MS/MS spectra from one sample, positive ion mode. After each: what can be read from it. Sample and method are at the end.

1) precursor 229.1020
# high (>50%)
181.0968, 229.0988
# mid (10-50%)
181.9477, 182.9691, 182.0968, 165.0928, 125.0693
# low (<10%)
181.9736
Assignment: Tentatively cyclo(methionylpropyl), CSCCC1NC(=O)C2CCCN2C1=O or a related isomer (C10H16N2O2S, [M+H]+). Retention time: 2.1 min.
Annotated peaks: 229.0988 precursor | 181.0968 C9H13N2O2+ loss of CH4S | 125.0693 C6H9N2O+
Ranked candidates for C10H16N2O2S [M+H]+: cyclo(methionylpropyl), CSCCC1NC(=O)C2CCCN2C1=O 0.55 | not listed 0.45

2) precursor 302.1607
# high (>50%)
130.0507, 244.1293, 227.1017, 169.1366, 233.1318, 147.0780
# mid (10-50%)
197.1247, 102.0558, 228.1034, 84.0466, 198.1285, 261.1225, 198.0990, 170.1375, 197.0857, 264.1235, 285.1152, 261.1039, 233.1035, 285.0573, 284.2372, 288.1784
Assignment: Tentative composition C14H24NO6+. A better scan would help confirm this. Retention time: 2.3 min.

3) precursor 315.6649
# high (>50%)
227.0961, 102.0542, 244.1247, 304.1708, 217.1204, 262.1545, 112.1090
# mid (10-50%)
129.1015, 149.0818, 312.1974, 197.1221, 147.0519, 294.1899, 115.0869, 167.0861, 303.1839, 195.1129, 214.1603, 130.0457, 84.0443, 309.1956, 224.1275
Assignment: By mass alone: 115.0869 C5H11N2O+, 102.0542 C4H8NO2+. Retention time: 2.4 min.

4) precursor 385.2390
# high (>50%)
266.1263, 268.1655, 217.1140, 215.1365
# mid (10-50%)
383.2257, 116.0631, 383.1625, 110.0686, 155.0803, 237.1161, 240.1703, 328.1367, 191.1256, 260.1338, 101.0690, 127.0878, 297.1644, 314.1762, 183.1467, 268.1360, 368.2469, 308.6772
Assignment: Likely formula C18H32N4O5 ([M+H]+, ion C18H33N4O5+). A better scan would help confirm this. Retention time: 2.4 min.
Annotated peaks: 268.1655 C13H22N3O3+ | 240.1703 C12H22N3O2+ | 237.1161 C7H17N4O5+ | 215.1365 C10H19N2O3+ | 183.1467 C10H19N2O+ | 155.0803 C7H11N2O2+ | 127.0878 C6H11N2O+ | 101.0690 C4H9N2O+
Ranked candidates for C18H32N4O5 [M+H]+: CCC(C)C(N)C(=O)NCC(=O)N1CCCC1C(=O)NC(C(=O)O)C(C)C (in silico) 0.05 | CC(C)CC(N)C(=O)NCC(=O)N1CCCC1C(=O)NC(C(=O)O)C(C)C (in silico) 0.05 | not listed 0.90

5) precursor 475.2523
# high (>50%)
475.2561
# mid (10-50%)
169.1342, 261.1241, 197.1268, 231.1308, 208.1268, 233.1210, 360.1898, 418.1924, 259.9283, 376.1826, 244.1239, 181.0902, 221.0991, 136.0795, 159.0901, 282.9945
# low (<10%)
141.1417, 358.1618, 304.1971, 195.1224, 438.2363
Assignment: Likely formula C24H34N4O6 ([M+H]+, ion C24H35N4O6+). A better scan would help confirm this. Retention time: 2.5 min.
Annotated peaks: 475.2561 precursor | 418.1924 C21H28N3O6+ loss of C3H7N | 376.1826 C19H26N3O5+ loss of C5H9NO | 360.1898 C19H26N3O4+ | 358.1618 C20H24NO5+ | 233.1210 C8H17N4O4+ | 231.1308 C10H19N2O4+ | 208.1268 C7H18N3O4+ | 197.1268 C10H17N2O2+ | 169.1342 C9H17N2O+ | 159.0901 C10H11N2+
Ranked candidates for C24H34N4O6 [M+H]+: CC(C)C(N)C(=O)N1CCCC1C(=O)NC(Cc1ccc(O)cc1)C(=O)N1CCCC1C(=O)O (in silico) 0.15 | not listed 0.85

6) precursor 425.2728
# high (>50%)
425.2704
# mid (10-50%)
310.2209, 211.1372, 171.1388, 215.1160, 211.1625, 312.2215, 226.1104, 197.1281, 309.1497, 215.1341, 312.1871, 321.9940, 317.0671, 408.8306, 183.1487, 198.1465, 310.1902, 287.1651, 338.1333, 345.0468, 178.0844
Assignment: Likely formula C21H36N4O5 ([M+H]+, ion C21H37N4O5+). A better scan would help confirm this. Retention time: 2.7 min.
Annotated peaks: 425.2704 precursor | 312.1871 C15H26N3O4+ | 310.1902 C19H24N3O+ | 287.1651 C18H23O3+ | 215.1160 C13H15N2O+ | 211.1372 C6H19N4O4+ | 197.1281 C10H17N2O2+ | 183.1487 C10H19N2O+ | 178.0844 C10H12NO2+ | 171.1388 C10H19O2+
Ranked candidates for C21H36N4O5 [M+H]+: CC(C)CC(N)C(=O)N1CCCC1C(=O)NC(C(=O)N1CCCC1C(=O)O)C(C)C (in silico) 0.12 | CCC(C)C(N)C(=O)N1CCCC1C(=O)NC(C(=O)N1CCCC1C(=O)O)C(C)C (in silico) 0.03 | not listed 0.85

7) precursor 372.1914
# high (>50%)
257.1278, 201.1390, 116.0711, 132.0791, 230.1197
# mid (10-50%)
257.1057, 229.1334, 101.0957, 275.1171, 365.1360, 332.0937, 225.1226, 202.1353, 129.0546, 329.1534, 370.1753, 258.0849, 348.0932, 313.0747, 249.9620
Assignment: Likely formula C20H25N3O4 ([M+H]+, ion C20H26N3O4+). A better scan would help confirm this. Retention time: 2.8 min.
Annotated peaks: 275.1171 C18H15N2O+ loss of C2H11NO3 | 258.0849 C13H12N3O3+ | 257.1278 C15H17N2O2+ | 257.1057 C18H13N2+ | 229.1334 C14H17N2O+ | 225.1226 C11H17N2O3+ | 201.1390 C13H17N2+ | 132.0791 C9H10N+ | 129.0546 C6H9O3+ | 116.0711 C5H10NO2+ | 101.0957 C6H13O+

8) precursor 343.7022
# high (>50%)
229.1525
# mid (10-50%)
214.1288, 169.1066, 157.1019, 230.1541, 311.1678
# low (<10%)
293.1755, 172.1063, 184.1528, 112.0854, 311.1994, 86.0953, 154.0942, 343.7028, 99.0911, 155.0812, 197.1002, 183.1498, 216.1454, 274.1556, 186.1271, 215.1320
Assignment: By mass alone: 99.0911 C5H11N2+, 86.0953 C5H12N+. Retention time: 3.0 min.

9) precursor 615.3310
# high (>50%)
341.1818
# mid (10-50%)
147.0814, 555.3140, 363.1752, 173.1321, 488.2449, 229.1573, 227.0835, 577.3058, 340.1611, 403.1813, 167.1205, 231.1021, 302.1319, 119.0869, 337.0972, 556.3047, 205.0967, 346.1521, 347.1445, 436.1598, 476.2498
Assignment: Precursor loses C2H4O2 to 555.3140. Retention time: 3.0 min.

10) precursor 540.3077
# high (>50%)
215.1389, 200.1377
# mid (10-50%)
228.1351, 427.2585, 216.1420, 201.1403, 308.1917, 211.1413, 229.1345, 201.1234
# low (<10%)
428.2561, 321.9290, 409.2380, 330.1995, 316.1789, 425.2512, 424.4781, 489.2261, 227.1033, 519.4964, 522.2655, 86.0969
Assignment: By mass alone: 86.0969 C5H12N+. Retention time: 3.1 min.

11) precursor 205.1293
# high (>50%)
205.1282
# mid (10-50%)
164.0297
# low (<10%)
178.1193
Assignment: Tentative composition C10H18N2NaO+. A better scan would help confirm this. Retention time: 3.3 min.

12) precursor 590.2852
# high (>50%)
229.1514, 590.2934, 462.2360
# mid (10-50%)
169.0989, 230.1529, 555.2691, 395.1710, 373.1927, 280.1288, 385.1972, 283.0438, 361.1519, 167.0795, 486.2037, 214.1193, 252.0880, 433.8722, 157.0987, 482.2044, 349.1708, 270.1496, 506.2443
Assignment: Candidate ion formulas, none certain: C33H40N3O7+ 0.10. Retention time: 3.3 min.

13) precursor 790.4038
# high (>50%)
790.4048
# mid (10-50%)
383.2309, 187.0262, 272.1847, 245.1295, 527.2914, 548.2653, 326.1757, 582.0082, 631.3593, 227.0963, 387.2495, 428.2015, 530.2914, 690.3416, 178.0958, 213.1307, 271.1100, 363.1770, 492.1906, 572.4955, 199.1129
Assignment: Tentative composition C41H56N7O9+. A better scan would help confirm this. Retention time: 3.4 min.
Annotated peaks: 790.4048 precursor | 178.0958 C9H12N3O+
Ranked candidates for C41H55N7O9 [M+H]+: CCC(C)C(NC(=O)C1CCCN1C(=O)CNC(=O)C1CCCN1C(=O)C(Cc1ccccc1)NC(=O)C1CCCN1C(=O)C(N)Cc1ccc(O)cc1)C(=O)O 0.27 | CCC(C)C(NC(=O)C1CCCN1C(=O)C(Cc1ccccc1)NC(=O)C1CCCN1C(=O)CNC(=O)C1CCCN1C(=O)C(N)Cc1ccc(O)cc1)C(=O)O 0.10 | not listed 0.63

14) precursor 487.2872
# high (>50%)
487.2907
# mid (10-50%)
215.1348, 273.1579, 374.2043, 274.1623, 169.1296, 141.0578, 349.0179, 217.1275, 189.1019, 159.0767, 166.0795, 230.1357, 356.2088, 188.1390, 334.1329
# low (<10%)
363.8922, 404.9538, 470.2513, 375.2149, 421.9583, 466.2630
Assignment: Likely formula C26H38N4O5 ([M+H]+, ion C26H39N4O5+). A better scan would help confirm this. Retention time: 3.8 min.
Annotated peaks: 487.2907 precursor | 374.2043 C20H28N3O4+ | 356.2088 C24H26N3+ | 274.1623 C13H24NO5+ | 273.1579 C16H21N2O2+ | 217.1275 C8H17N4O3+ | 189.1019 C11H13N2O+ | 188.1390 C8H18N3O2+ | 159.0767 C6H11N2O3+

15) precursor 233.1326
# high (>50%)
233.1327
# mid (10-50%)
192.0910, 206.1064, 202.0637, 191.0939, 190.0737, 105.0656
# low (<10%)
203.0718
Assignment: Tentative composition C18H17+. A better scan would help confirm this. Retention time: 4.1 min.

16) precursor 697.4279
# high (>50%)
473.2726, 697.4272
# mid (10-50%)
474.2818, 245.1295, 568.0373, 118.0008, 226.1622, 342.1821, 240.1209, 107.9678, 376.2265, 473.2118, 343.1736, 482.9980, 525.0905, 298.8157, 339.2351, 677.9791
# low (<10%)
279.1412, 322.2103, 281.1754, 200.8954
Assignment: Likely formula C37H56N6O7 ([M+H]+, ion C37H57N6O7+). A better scan would help confirm this. Retention time: 4.3 min.
Annotated peaks: 697.4272 precursor | 473.2118 C22H29N6O6+ | 376.2265 C25H30NO2+

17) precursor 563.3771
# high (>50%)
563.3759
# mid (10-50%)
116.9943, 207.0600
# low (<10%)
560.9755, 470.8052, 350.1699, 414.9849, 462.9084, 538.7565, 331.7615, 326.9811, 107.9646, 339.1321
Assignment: Tentative composition C27H56NaO10+. Another ion of the same compound would help confirm this. Retention time: 4.7 min.

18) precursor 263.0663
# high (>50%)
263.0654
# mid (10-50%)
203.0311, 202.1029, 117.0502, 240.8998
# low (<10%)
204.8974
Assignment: Tentative composition C15H12NaO3+. Another ion of the same compound would help confirm this. Retention time: 4.8 min.

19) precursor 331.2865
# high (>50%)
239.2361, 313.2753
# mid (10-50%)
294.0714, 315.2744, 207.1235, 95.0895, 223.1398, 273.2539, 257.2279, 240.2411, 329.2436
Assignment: Likely formula C19H38O4 ([M+H]+, ion C19H39O4+). Retention time: 7.2 min.

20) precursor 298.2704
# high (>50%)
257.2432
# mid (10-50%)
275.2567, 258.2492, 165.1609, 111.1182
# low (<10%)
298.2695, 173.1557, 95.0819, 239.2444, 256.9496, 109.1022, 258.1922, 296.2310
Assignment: Tentative composition C18H36NO2+. A better scan would help confirm this. Some main peaks are unassigned, so the spectrum may be mixed. Retention time: 7.6 min.

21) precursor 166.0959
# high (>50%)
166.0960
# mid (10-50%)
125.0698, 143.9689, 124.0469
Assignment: Tentative composition C8H12N3O+. A better scan would help confirm this. Retention time: 7.9 min.

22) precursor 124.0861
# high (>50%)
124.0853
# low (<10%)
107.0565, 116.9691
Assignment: Tentative composition C6H10N3+. A better scan would help confirm this. Retention time: 8.0 min.

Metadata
Organism or sample type: Staphylococcus aureus
MS platform: maXis
Run details: extract: ethyl acetate/methanol 50/50, SPE Oasis HLB; material: bacterial isolate extract; clinical group: atopic dermatitis
Dataset: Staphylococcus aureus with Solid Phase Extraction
